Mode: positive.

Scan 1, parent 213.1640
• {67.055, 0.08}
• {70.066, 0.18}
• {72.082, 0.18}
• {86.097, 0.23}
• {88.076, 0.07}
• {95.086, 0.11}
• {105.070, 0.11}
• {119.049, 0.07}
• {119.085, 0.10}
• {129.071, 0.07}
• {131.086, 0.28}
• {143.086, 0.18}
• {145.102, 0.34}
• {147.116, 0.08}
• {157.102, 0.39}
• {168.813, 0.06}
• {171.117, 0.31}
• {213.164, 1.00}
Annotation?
Mass differences fit C3H6 to 171.117, C4H8 to 157.102, C5H8 to 145.102. Fragments with one fitting formula: 171.117 C13H15+, 157.102 C12H13+, 145.102 C11H13+, 143.086 C11H11+, 131.086 C10H11+, 119.085 C9H11+, 105.070 C8H9+, 95.086 C7H11+. No formula scored well. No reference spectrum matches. Observed at 2.5 min.

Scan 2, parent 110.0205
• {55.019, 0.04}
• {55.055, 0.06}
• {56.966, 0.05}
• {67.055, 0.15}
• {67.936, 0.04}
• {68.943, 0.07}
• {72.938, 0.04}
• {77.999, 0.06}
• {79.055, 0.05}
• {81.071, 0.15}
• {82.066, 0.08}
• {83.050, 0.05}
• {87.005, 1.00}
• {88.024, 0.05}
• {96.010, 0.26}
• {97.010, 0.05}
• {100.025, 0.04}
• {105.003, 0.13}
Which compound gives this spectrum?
Probably not a sample metabolite as such: magnesium adduct ion, MgC2H4N3O+. A better scan would help confirm this. Confidence 0.90. Observed at 2.6 min.

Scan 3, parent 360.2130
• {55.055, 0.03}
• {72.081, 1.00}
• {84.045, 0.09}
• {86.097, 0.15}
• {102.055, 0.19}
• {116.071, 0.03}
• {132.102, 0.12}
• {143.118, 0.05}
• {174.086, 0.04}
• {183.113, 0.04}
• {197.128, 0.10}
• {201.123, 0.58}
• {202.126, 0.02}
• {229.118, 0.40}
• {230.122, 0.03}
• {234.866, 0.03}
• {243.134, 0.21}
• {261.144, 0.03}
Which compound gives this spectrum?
Likely formula C16H29N3O6 ([M+H]+, ion C16H30N3O6+). Confidence 0.96. Observed at 2.4 min.
Candidates for C16H29N3O6 [M+H]+, with the chance of each: Val-Glu-Ile, CCC(C)C(NC(=O)C(CCC(=O)O)NC(=O)C(N)C(C)C)C(=O)O 0.07 | Glu-Val-Ile, CCC(C)C(NC(=O)C(NC(=O)C(N)CCC(=O)O)C(C)C)C(=O)O 0.03 | other 0.90
Peak assignments: 72.081 = C4H10N+ | 84.045 = C4H6NO+ | 86.097 = C5H12N+ | 102.055 = C4H8NO2+ | 132.102 = C6H14NO2+ | 143.118 = C7H15N2O+ | 183.113 = C9H15N2O2+ loss of C7H15NO4 | 197.128 = C10H17N2O2+ loss of C6H13NO4 | 201.123 = C9H17N2O3+ loss of C7H13NO3 | 229.118 = C10H17N2O4+ loss of C6H13NO2 | 243.134 = C11H19N2O4+ loss of C5H11NO2

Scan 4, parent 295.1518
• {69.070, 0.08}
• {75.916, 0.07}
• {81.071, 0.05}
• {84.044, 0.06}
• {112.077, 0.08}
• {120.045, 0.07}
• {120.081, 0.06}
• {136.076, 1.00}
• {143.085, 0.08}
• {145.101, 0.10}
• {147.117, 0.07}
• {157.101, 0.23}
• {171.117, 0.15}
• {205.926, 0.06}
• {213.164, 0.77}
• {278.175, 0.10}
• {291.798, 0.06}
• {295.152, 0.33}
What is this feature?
Ion formula probably C14H24NaO5+. Another ion of the same compound would help confirm this. Much of the strong signal is not assigned to this ion. Observed at 2.5 min.

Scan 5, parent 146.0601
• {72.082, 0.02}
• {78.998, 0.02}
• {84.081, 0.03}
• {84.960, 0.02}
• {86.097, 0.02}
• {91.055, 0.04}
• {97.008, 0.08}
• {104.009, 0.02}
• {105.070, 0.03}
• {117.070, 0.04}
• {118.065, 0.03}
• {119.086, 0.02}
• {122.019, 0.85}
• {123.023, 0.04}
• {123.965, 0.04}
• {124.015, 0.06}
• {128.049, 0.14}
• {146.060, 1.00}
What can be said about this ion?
The ion is C9H8NO+. Observed at 2.2 min.

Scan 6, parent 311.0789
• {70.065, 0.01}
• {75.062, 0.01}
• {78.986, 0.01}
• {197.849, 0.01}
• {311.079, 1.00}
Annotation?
Ion formula probably C15H16KN2O3+. Another ion of the same compound would help confirm this. Observed at 2.5 min.

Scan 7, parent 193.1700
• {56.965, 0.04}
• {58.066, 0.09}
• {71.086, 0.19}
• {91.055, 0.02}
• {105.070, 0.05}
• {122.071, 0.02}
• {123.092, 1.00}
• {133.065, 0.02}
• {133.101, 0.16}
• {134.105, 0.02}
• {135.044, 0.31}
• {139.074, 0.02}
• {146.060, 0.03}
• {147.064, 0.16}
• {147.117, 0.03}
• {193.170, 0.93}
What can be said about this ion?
Ion formula probably C12H21N2+. Confidence 0.88. Observed at 2.3 min.
Peak assignments: 58.066 = C3H8N+ loss of C9H13N | 71.086 = C5H11+ loss of C7H10N2 | 105.070 = C8H9+ loss of C4H12N2 | 123.092 = C7H11N2+ loss of C5H10 | 133.101 = C10H13+ loss of C2H8N2 | 193.170 = precursor

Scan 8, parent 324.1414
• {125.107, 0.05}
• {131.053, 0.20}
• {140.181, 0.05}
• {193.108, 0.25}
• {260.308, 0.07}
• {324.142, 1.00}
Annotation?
Ion formula probably C20H22NOS+. Observed at 2.3 min.

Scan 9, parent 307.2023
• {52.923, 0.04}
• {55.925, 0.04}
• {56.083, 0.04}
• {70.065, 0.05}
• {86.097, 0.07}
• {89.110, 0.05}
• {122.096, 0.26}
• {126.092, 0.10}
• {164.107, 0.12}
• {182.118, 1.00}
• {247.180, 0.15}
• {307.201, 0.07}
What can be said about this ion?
Ion formula probably C17H27N2O3+. Confidence 0.51. Observed at 2.6 min.
Peak assignments: 70.065 = C4H8N+ | 86.097 = C5H12N+ | 122.096 = C8H12N+ loss of C9H15NO3 | 126.092 = C7H12NO+ loss of C10H15NO2 | 164.107 = C10H14NO+ loss of C7H13NO2 | 182.118 = C10H16NO2+ loss of C7H11NO | 307.201 = precursor

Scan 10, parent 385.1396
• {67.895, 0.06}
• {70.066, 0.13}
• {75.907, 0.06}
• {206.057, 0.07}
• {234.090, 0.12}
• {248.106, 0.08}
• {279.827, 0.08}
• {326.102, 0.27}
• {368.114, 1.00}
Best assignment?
Ion formula probably C20H21N2O6+. Confidence 0.63. Observed at 2.4 min.
Peak assignments: 70.066 = C4H8N+ | 326.102 = C18H16NO5+ loss of C2H5NO | 368.114 = C20H18NO6+ loss of NH3

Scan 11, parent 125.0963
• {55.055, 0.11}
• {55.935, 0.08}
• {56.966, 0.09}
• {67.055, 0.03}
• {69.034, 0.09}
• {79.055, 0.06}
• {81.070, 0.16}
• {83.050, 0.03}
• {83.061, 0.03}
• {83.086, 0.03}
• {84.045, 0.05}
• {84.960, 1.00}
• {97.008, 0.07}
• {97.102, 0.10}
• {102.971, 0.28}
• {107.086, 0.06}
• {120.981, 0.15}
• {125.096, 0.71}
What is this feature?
Likely formula C8H12O ([M+H]+, ion C8H13O+). Much of the strong signal is not assigned to this ion. Observed at 2.6 min.

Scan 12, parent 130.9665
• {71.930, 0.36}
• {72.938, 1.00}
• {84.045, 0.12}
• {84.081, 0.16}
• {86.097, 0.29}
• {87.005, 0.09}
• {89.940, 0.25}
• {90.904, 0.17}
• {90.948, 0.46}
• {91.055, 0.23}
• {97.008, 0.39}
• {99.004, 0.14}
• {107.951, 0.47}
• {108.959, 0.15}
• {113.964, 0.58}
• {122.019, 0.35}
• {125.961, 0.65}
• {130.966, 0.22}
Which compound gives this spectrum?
Probably not a sample metabolite as such: iron adduct ion, FeC2H5NO2+. Confidence 0.97. Observed at 2.5 min.

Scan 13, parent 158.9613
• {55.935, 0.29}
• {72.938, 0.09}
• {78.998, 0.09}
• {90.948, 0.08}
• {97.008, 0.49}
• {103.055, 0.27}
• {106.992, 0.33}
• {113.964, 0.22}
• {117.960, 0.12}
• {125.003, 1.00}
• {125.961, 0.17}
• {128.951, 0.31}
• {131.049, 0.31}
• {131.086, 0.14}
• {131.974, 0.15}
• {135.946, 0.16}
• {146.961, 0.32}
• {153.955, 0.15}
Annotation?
Reads as inorganic or metal-containing ion. Confidence 0.80. Observed at 2.2 min.

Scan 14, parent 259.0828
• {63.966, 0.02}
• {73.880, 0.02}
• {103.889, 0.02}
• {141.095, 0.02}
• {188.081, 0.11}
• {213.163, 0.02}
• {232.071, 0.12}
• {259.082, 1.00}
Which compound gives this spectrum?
Likely formula C12H10N4O3 ([M+H]+, ion C12H11N4O3+). A better scan would help confirm this. Confidence 0.91. Observed at 2.3 min.
Candidates for C12H10N4O3 [M+H]+, with the chance of each: 8-methoxy-7-methyl-1H-benzo[g]pteridine-2,4-dione, COc1cc2nc3[nH]c(=O)[nH]c(=O)c3nc2cc1C 0.09 | 11-hydroxylumichrome, Cc1cc2nc3[nH]c(=O)[nH]c(=O)c3nc2cc1CO 0.06 | other 0.85
Peak assignments: 188.081 = C10H10N3O+ loss of C2HNO2 | 232.071 = C11H10N3O3+ loss of HCN | 259.082 = precursor

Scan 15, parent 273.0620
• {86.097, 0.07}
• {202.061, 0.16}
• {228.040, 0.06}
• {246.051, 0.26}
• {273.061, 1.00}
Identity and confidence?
Ion formula probably C12H9N4O4+. A better scan would help confirm this. Confidence 0.76. Observed at 2.3 min.
Candidates for C12H8N4O4 [M+H]+, with the chance of each: 10-methyl-2,4-dioxobenzo[g]pteridine-7-carboxylic acid, Cn1c2nc(=O)[nH]c(=O)c-2nc2cc(C(=O)O)ccc21 0.07 | 8-methyl-2,4-dioxo-1H-benzo[g]pteridine-7-carboxylic acid, Cc1cc2nc3[nH]c(=O)[nH]c(=O)c3nc2cc1C(=O)O 0.04 | 7-methyl-2,4-dioxo-1H-benzo[g]pteridine-8-carboxylic acid, Cc1cc2nc3c(=O)[nH]c(=O)[nH]c3nc2cc1C(=O)O 0.03 | other 0.86
Peak assignments: 202.061 = C10H8N3O2+ loss of C2HNO2 | 228.040 = C11H6N3O3+ loss of CH3NO | 246.051 = C11H8N3O4+ loss of HCN | 273.061 = precursor

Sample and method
Source: Rattus norvegicus
Instrument: Q Exactive
Study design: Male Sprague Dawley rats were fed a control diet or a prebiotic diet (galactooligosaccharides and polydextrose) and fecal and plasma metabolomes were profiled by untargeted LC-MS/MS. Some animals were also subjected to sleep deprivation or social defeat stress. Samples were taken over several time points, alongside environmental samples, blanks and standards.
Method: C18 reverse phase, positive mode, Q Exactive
Treatment: control diet
Extract: methanol-water methanol-water (1:1)
Material: feces
Latitude and longitude as deposited: 42.06 N, 87.67 W
Time: time point 2
Strain: Sprague Dawley
Title: ONR Primary - Stool and Plasma
Keywords: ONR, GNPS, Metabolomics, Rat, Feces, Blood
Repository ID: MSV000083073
